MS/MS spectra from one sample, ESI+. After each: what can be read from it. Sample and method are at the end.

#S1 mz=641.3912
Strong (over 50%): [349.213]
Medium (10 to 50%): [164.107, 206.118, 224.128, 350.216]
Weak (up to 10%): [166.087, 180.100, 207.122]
Ion C35H53N4O7+, likely [M+H]+ of C35H52N4O7; structure open. Estimated probability 0.76. Retention 3.4 min.
Peak formulas, by exact mass: 349.213 C19H29N2O4+ | 224.128 C12H18NO3+ | 206.118 C12H16NO2+ | 166.087 C9H12NO2+ | 164.107 C10H14NO+

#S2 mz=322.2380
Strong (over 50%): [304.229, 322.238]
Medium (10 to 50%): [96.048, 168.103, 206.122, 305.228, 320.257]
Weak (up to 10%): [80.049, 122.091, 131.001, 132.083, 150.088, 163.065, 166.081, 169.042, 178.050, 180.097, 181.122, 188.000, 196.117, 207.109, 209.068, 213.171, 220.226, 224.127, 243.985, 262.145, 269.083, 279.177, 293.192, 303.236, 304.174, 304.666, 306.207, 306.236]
Ion formula C19H32NO3+; adduct and structure open. Retention 3.3 min.

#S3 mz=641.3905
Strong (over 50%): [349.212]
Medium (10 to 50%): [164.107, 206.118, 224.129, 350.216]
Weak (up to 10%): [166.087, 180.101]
Ion C35H53N4O7+, likely [M+H]+ of C35H52N4O7; structure open. Likely class: Tetrapyrroles and derivatives. Estimated probability 0.76. Retention 3.3 min.
Peak formulas, by exact mass: 349.212 C19H29N2O4+ | 224.129 C12H18NO3+ | 206.118 C12H16NO2+ | 180.101 C10H14NO2+ | 166.087 C9H12NO2+ | 164.107 C10H14NO+

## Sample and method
Source: Homo sapiens
MS platform: maXis
Run details: material: feces; method: reverse phase C18, ESI positive, maXis II; clinical group: liver cirrhosis; extract: methanol-water (1:1)
Dataset: twin study
Accession: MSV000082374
